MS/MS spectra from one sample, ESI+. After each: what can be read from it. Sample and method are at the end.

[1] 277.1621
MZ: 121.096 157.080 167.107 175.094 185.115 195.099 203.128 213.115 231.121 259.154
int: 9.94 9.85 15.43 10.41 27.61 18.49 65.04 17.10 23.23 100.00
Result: Losses from the precursor: H2O to 259.154. Formula candidates: C13H25O6+, score 0.75; C14H21N4O2+, score 0.16. Top candidate: [M+H]+ of C13H24O6. Under C13H25O6+: main product ions: 259.154 C13H23O5+, 203.128 C10H19O4+, 167.107 C10H15O2+. RT = 3.8 min

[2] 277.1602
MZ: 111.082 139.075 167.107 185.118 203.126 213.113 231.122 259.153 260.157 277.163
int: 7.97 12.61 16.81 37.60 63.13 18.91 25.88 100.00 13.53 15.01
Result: Losses from the precursor: H2O to 259.153, C2H6O to 231.122. Formula candidates: C13H25O6+, score 0.86. Top candidate: [M+H]+ of C13H24O6. Under C13H25O6+: fragment formulas: 259.153 C13H23O5+, 231.122 C11H19O5+, 213.113 C11H17O4+, 203.126 C10H19O4+, 185.118 C10H17O3+, 167.107 C10H15O2+, 139.075 C8H11O2+. RT = 3.8 min

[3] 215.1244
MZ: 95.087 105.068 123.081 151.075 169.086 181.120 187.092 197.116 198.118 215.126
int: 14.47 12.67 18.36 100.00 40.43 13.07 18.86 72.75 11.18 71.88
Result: Losses from the precursor: H2O to 197.116. Formula candidates: C11H19O4+, score 0.72. Top candidate: [M+H]+ of C11H18O4. Under C11H19O4+: fragments: 197.116 C11H17O3+, 169.086 C9H13O3+, 151.075 C9H11O2+, 123.081 C8H11O+, 95.087 C7H11+. RT = 3.9 min

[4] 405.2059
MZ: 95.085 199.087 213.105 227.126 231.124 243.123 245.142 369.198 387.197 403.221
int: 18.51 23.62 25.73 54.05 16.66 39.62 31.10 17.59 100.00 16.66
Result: Losses from the precursor: H2O to 387.197. Formula candidates: C21H27F2N4O2+, score 0.82. Top candidate: [M+H]+ of C21H26F2N4O2. Under C21H27F2N4O2+: fragments: 387.197 C21H25F2N4O+, 243.123 C13H15N4O+, 227.126 C13H17F2O+, 213.105 C10H14FN2O2+, 95.085 C7H11+. RT = 4.0 min

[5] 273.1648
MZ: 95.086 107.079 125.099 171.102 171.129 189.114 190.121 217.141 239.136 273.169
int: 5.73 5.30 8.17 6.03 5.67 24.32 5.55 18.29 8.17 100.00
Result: No confident match or formula. RT = 4.0 min

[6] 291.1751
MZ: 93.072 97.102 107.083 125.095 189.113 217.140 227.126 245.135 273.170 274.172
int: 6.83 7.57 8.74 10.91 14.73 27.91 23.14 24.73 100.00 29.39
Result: Losses from the precursor: C2H6O to 245.135. Fragments with one fitting formula: 97.102 C7H13+. RT = 4.0 min

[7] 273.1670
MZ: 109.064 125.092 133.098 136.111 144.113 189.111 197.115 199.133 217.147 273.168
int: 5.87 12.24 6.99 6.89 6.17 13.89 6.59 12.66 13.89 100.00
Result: Best ion formula, uncertain: C14H25O5+. RT = 4.1 min

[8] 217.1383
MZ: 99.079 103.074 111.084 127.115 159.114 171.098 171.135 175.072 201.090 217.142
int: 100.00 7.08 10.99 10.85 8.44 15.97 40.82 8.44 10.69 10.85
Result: Losses from the precursor: CH2O2 to 171.135, C2H6O to 171.098. RT = 4.2 min

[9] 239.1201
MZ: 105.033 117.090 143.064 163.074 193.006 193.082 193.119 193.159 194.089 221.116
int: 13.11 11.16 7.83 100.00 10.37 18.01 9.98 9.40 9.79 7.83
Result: Losses from the precursor: C2H6O to 193.082. RT = 4.2 min

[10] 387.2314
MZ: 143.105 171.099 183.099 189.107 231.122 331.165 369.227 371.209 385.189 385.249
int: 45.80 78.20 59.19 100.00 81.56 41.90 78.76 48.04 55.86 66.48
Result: Best ion formula, uncertain: C20H35O7+. This ion alone may not settle the call. RT = 4.3 min

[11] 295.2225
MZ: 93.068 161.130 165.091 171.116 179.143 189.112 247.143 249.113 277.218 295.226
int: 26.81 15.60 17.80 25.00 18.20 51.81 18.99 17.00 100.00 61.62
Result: Unknown. RT = 4.3 min

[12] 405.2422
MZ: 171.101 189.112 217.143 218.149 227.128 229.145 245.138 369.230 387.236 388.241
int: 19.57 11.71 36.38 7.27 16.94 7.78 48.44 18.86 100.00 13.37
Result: Best ion formula, uncertain: C20H37O8+. RT = 4.3 min.
Fragment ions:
- 171.101: C9H15O3+
- 189.112: C9H17O4+
- 217.143: C11H21O4+
- 227.128: C12H19O4+
- 229.145: C12H21O4+
- 245.138: C12H21O5+
- 369.230: C20H33O6+
- 387.236: C20H35O7+

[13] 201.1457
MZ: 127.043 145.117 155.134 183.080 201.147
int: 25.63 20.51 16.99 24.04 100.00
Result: Best ion formula, uncertain: C11H21O3+. This ion alone may not settle the call. RT = 4.3 min

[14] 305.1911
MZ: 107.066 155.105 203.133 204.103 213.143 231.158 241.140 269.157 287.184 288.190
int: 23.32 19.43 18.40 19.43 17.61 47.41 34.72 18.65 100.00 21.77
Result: Losses from the precursor: H2O to 287.184. RT = 4.5 min

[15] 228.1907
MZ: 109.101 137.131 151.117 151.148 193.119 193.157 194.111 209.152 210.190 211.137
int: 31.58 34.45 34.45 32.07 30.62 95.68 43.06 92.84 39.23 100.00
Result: Losses from the precursor: H2O + NH3 to 193.157, C3H9NO2 to 137.131. RT = 4.5 min

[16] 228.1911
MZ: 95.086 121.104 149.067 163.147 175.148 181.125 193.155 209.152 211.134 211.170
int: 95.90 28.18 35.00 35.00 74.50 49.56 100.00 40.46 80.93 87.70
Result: Losses from the precursor: H2O + NH3 to 193.155. RT = 4.5 min

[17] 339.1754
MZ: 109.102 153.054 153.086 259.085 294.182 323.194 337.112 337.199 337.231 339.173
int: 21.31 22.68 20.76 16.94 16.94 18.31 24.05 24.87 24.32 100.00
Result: Fragments with one fitting formula: 109.102 C8H13+. RT = 4.6 min

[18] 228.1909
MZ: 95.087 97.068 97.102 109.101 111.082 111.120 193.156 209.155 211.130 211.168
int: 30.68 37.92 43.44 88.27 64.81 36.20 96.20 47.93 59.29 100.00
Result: Losses from the precursor: NH3 to 211.168, H2O + NH3 to 193.156. RT = 4.6 min

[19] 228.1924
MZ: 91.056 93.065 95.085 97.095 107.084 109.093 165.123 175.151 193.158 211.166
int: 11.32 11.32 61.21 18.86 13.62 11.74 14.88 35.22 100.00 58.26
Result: Best ion formula, uncertain: C13H26NO2+. RT = 4.6 min

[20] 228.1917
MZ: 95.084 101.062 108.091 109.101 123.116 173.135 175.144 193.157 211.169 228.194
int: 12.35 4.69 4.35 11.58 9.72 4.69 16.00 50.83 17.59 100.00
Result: Composition C13H26NO2+; not identified further. A better scan would help confirm this. RT = 4.6 min.
Fragment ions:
- 95.084: C7H11+
- 109.101: C8H13+
- 123.116: C9H15+
- 193.157: C13H21O+
- 211.169: C13H23O2+
- 228.194: precursor

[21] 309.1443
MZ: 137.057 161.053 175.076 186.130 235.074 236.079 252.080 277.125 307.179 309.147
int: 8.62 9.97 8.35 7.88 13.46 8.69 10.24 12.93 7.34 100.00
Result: No confident match or formula. RT = 4.9 min

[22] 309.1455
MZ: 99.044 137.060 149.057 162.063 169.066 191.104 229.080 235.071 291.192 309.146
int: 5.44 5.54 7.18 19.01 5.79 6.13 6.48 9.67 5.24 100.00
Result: Best ion formula, uncertain: C15H21N2O5+. The call may need more than this one scan. RT = 4.9 min.
Fragment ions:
- 99.044: C5H7O2+
- 137.060: C8H9O2+
- 149.057: C4H9N2O4+
- 169.066: C12H9O+
- 191.104: C7H15N2O4+
- 235.071: C11H11N2O4+
- 309.146: precursor

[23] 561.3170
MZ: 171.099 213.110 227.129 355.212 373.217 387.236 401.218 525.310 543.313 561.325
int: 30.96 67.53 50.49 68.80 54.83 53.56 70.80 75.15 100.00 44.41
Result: Best ion formula, uncertain: C28H49O11+. RT = 5.1 min.
Fragment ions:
- 227.129: C12H19O4+
- 355.212: C19H31O6+
- 387.236: C20H35O7+
- 401.218: C20H33O8+
- 525.310: C28H45O9+
- 543.313: C28H47O10+
- 561.325: precursor

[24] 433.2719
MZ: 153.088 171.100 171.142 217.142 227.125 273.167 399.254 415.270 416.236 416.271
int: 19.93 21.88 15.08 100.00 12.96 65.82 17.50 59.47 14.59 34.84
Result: Best ion formula, uncertain: C25H33N6O+. A better scan would help confirm this. Some main peaks are unassigned, so the spectrum may be mixed. RT = 5.1 min

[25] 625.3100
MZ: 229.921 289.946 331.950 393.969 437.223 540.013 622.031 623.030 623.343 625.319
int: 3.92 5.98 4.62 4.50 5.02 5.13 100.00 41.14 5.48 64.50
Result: Composition C30H50NaO12+; not identified further. This ion alone may not settle the call. Some main peaks are unassigned, so the spectrum may be mixed. RT = 5.3 min

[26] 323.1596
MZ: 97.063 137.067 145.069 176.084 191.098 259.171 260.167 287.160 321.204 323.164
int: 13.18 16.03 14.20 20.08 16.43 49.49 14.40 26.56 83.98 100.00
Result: Best ion formula, uncertain: C19H24NaO3+. This ion alone may not settle the call. RT = 5.3 min

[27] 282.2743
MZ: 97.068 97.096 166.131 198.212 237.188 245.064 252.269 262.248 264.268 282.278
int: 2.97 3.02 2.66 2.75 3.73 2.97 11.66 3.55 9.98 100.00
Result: Losses from the precursor: H2O to 264.268. RT = 5.5 min

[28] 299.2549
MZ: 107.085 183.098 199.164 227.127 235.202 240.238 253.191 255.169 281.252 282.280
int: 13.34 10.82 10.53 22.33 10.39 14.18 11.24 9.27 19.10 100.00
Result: Best ion formula, uncertain: C18H35O3+. Some main peaks are unassigned, so the spectrum may be mixed. RT = 5.6 min

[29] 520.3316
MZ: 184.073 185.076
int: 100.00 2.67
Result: Probably LPC 18:2, C26H50NO7P, as [M+H]+. RT = 5.6 min.
Fragment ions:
- 184.073: C5H15NO4P+

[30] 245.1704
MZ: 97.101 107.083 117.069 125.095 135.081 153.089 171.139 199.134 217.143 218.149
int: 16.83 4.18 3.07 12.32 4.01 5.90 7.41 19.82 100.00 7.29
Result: [M+H]+ of C13H24O4, probably Diethyl azelate, CCOC(=O)CCCCCCCC(=O)OCC. RT = 5.7 min.
Fragment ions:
- 97.101: C7H13+
- 125.095: C8H13O+
- 171.139: C10H19O2+ from *CCCCCCCC(=O)OCC
- 199.134: C11H19O3+
- 217.143: C11H21O4+
Candidates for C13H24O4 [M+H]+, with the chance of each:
- 0.82 Diethyl azelate, CCOC(=O)CCCCCCCC(=O)OCC
- 0.18 none of these

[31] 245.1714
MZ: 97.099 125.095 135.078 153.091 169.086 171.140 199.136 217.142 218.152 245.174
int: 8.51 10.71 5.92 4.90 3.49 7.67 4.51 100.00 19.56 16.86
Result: [M+H]+ of C13H24O4, probably Diethyl azelate, CCOC(=O)CCCCCCCC(=O)OCC. A better scan would help confirm this. RT = 5.7 min.
Fragment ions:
- 125.095: C8H13O+
- 171.140: C10H19O2+ from *CCCCCCCC(=O)OCC
- 217.142: C11H21O4+
- 245.174: precursor
Candidates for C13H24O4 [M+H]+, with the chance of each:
- 0.77 Diethyl azelate, CCOC(=O)CCCCCCCC(=O)OCC
- 0.23 none of these

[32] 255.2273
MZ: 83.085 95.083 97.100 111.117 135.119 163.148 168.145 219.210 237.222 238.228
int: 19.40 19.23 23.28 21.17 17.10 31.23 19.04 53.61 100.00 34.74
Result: Composition C16H31O2+; not identified further. A better scan would help confirm this. RT = 5.8 min

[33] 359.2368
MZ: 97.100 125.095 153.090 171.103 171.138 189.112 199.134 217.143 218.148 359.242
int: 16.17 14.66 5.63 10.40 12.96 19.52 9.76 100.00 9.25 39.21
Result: Fragments with one fitting formula: 97.100 C7H13+. Formula candidates: C19H35O6+, score 0.14. RT = 5.8 min

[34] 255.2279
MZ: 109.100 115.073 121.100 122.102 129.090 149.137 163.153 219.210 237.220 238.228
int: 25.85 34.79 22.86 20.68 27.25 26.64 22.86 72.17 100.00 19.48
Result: Composition C16H31O2+; not identified further. A better scan would help confirm this. RT = 5.8 min.
Fragment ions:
- 109.100: C8H13+
- 129.090: C7H13O2+
- 219.210: C16H27+
- 237.220: C16H29O+

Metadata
Organism or sample type: Mus musculus
Acquired on: maXis
Preparation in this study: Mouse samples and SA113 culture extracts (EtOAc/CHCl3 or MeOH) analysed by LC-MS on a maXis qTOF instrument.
Group: G1
Data set: Staphylococcus aureus SA113 - Mice atopic dermatitis experiments
Tags: atopic dermatitis, Staphylococcus aureus
Repository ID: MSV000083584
